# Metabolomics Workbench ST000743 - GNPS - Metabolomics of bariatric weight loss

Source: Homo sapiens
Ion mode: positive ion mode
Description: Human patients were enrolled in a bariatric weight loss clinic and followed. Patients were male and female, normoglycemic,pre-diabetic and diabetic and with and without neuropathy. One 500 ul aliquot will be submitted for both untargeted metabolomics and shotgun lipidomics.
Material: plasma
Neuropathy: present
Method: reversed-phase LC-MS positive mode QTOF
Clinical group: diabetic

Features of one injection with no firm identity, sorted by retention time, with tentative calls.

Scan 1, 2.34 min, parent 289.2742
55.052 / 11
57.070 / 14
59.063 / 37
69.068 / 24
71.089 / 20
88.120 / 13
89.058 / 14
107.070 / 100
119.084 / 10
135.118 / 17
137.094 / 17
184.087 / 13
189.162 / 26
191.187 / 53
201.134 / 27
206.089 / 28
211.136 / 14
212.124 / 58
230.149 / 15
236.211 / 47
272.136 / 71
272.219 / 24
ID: Composition C17H37O3+; not identified further. This ion alone may not settle the call.

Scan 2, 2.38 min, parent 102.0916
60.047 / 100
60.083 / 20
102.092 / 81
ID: Tentative composition C5H12NO+.

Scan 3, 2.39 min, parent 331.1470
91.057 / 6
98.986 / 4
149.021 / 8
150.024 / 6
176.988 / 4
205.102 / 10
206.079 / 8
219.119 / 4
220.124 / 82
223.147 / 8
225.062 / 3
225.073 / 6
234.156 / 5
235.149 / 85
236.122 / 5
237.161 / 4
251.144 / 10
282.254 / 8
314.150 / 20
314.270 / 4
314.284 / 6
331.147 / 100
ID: Ranked ion formulas (unconfirmed): C18H23N2O2S+, score 0.37.

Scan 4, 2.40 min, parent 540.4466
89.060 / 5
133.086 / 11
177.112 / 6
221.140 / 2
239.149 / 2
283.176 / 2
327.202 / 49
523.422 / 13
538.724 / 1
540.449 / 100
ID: Likely formula C28H58O8 ([M+NH4]+, ion C28H62NO8+). Estimated probability 0.87.
Annotated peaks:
- 283.176 = C12H27O7+
- 327.202 = C14H31O8+
- 523.422 = C28H59O8+ loss of NH3
- 540.449 = C28H62NO8+ (precursor)
Candidates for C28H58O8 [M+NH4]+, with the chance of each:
- CCCCCCCCCCCCCCOCCOCCOCCOCCOCCOCCOCCO, p=0.26
- CCCCCCCCCCCCC(C)OCCOCCOCCOCCOCCOCCOCCO (in silico), p=0.06
- other, p=0.68

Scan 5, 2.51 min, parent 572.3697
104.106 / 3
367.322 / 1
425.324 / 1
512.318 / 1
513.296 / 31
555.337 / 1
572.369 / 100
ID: Likely formula C28H56NO7P ([M+Na]+, ion C28H56NNaO7P+). Likely class: Glycerophospholipids. Estimated probability 0.95.
Annotated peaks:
- 104.106 = C5H14NO+
- 513.296 = C25H47NaO7P+ loss of C3H9N
- 572.369 = C28H56NNaO7P+ (precursor)

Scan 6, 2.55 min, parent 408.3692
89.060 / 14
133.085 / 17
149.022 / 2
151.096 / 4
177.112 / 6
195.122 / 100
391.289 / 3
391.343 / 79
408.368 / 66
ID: [M+NH4]+ of C22H46O5; a weak lead is 2-[2-[2-(2-tetradecoxyethoxy)ethoxy]ethoxy]ethanol, CCCCCCCCCCCCCCOCCOCCOCCOCCO or something close to it. Likely class: Organooxygen compounds. Estimated probability 0.51.
Annotated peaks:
- 195.122 = C8H19O5+
- 391.343 = C22H47O5+ loss of NH3
- 408.368 = C22H50NO5+ (precursor)
Candidates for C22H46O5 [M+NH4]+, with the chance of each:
- 2-[2-[2-(2-tetradecoxyethoxy)ethoxy]ethoxy]ethanol, CCCCCCCCCCCCCCOCCOCCOCCOCCO, p=0.51
- other, p=0.49

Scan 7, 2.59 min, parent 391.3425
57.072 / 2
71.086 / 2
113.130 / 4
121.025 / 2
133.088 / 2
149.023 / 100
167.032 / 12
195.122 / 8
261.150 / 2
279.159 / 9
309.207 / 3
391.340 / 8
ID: Composition C22H47O5+; not identified further. This ion alone may not settle the call.

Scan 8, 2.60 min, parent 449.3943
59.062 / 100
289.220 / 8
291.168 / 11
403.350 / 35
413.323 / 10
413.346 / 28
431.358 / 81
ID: Composition C24H53N2O5+; not identified further. This ion alone may not settle the call.

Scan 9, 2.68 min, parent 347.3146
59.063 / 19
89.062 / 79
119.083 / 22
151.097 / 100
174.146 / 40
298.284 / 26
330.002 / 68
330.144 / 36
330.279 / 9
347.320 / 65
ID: [M+H]+ of C20H42O4; a weak lead is 2-[2-(2-tetradecoxyethoxy)ethoxy]ethanol, CCCCCCCCCCCCCCOCCOCCOCCO or something close to it.

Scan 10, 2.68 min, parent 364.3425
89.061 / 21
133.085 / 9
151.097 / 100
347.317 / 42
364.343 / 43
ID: Likely 2-[2-(2-tetradecoxyethoxy)ethoxy]ethanol, CCCCCCCCCCCCCCOCCOCCOCCO or a close isomer (C20H42O4, [M+NH4]+). Likely class: Organooxygen compounds. Estimated probability 0.72.
Annotated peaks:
- 151.097 = C6H15O4+
- 347.317 = C20H43O4+ loss of NH3
- 364.343 = C20H46NO4+ (precursor)
Candidates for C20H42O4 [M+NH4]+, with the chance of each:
- 2-[2-(2-tetradecoxyethoxy)ethoxy]ethanol, CCCCCCCCCCCCCCOCCOCCOCCO, p=0.72
- other, p=0.28

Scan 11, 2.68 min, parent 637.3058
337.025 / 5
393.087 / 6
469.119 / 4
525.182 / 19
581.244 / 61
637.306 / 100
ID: Tentative composition C33H51O8P2+. This ion alone may not settle the call. Estimated probability 0.76.
Annotated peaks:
- 393.087 = C15H23O8P2+
- 469.119 = C21H27O8P2+
- 525.182 = C25H35O8P2+
- 581.244 = C29H43O8P2+ loss of C4H8
- 637.306 = C33H51O8P2+ (precursor)

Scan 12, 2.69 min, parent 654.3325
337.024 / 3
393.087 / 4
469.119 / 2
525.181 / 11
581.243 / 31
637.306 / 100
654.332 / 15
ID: [M+NH4]+ of C33H50O8P2; best candidate, uncertain: CC(C)(C)c1ccc(OP2(=O)OCC3(CO2)COP(=O)(Oc2ccc(C(C)(C)C)cc2C(C)(C)C)OC3)c(C(C)(C)C)c1. Estimated probability 0.63.
Annotated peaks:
- 525.181 = C25H35O8P2+
- 581.243 = C29H43O8P2+ loss of C4H11N
- 637.306 = C33H51O8P2+ loss of NH3
- 654.332 = C33H54NO8P2+ (precursor)
Candidates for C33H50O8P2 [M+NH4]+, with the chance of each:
- CC(C)(C)c1ccc(OP2(=O)OCC3(CO2)COP(=O)(Oc2ccc(C(C)(C)C)cc2C(C)(C)C)OC3)c(C(C)(C)C)c1, p=0.63
- other, p=0.37

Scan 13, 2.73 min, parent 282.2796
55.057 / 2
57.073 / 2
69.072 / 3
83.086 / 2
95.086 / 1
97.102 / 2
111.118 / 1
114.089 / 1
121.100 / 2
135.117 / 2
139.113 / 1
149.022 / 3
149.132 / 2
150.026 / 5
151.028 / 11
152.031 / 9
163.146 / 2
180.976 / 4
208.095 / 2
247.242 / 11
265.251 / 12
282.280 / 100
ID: Tentative composition C18H36NO+.

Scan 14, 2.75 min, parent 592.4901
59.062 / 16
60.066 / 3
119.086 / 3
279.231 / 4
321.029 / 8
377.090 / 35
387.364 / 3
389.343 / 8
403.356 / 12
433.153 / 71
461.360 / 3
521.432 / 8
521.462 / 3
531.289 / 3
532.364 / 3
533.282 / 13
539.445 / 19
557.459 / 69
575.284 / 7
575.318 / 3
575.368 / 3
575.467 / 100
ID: Likely formula C36H62O5 ([M+NH4]+, ion C36H66NO5+). Estimated probability 0.83.
Annotated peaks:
- 279.231 = C18H31O2+
- 389.343 = C26H45O2+
- 403.356 = C27H47O2+
- 521.432 = C36H57O2+ loss of H9NO3
- 539.445 = C36H59O3+ loss of 2 H2O + NH3
- 557.459 = C36H61O4+ loss of H2O + NH3
- 575.467 = C36H63O5+ loss of NH3

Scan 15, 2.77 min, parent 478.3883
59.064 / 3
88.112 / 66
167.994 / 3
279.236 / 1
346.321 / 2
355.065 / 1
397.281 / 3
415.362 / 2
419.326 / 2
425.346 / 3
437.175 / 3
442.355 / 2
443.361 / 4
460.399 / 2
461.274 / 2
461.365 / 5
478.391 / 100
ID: Composition C29H52NO4+; not identified further. This scan alone may not settle the call. Estimated probability 0.95.
Annotated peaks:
- 88.112 = C5H14N+
- 461.365 = C29H49O4+ loss of NH3
- 478.391 = C29H52NO4+ (precursor)
